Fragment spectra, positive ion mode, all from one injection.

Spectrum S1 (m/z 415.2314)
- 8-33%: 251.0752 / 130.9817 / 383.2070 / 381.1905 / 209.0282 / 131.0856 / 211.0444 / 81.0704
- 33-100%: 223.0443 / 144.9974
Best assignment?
Losses from the precursor: CH4O to 383.2070. Small ions: 131.0856 C10H11+, 81.0704 C6H9+. Retention time: 33.5 min.

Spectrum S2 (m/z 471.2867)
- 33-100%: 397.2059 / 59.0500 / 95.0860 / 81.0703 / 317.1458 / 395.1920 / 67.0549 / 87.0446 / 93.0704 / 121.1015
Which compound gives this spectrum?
Small ions: 121.1015 C9H13+, 95.0860 C7H11+, 93.0704 C7H9+, 87.0446 C4H7O2+, 81.0703 C6H9+, 67.0549 C5H7+, 59.0500 C3H7O+. Retention time: 33.6 min.

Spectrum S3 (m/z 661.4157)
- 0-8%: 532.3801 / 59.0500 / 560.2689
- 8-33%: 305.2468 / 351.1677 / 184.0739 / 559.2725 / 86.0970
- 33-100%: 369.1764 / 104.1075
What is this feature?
Small ions: 104.1075 C5H14NO+, 86.0970 C5H12N+, 59.0500 C3H7O+. Retention time: 33.6 min.

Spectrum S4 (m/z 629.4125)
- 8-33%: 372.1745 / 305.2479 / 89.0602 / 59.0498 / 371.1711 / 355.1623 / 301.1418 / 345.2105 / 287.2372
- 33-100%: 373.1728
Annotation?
Small ions: 89.0602 C4H9O2+, 59.0498 C3H7O+. Retention time: 33.6 min.

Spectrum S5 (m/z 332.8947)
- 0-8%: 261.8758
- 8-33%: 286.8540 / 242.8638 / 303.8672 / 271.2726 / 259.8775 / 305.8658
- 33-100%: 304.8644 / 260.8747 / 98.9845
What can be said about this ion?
Reads as inorganic or metal-containing ion. Retention time: 33.6 min.

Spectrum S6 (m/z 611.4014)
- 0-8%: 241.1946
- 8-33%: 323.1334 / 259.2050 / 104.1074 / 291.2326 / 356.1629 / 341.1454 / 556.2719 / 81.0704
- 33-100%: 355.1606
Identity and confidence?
Small ions: 104.1074 C5H14NO+, 81.0704 C6H9+. Retention time: 33.6 min.

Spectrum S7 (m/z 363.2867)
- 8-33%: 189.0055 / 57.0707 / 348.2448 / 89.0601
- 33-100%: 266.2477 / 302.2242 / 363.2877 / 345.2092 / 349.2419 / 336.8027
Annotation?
Small ions: 89.0601 C4H9O2+, 57.0707 C4H9+. Retention time: 33.6 min.

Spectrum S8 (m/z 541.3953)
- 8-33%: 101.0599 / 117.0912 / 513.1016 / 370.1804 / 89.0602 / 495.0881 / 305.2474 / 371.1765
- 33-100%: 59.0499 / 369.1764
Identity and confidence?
Tentatively PPG (9), CC(O)COC(C)COC(C)COC(C)COC(C)COC(C)COC(C)COC(C)COC(C)CO (C27H56O10, [M+H]+). Likely class: Organooxygen compounds. This scan alone may not settle the call. Retention time: 33.6 min.
Structure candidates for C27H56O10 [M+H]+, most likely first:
- PPG (9), CC(O)COC(C)COC(C)COC(C)COC(C)COC(C)COC(C)COC(C)COC(C)CO: 69%
- something else: 31%
Annotated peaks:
- m/z 117.0912 C6H13O2+
- m/z 101.0599 C5H9O2+
- m/z 89.0602 C4H9O2+
- m/z 59.0499 C3H7O+

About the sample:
Species: Bathymodiolus azoricus
Acquired on: Q Exactive
Preparation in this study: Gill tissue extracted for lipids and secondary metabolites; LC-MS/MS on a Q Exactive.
Material: gill tissue
Project: Bathymodiolus comp
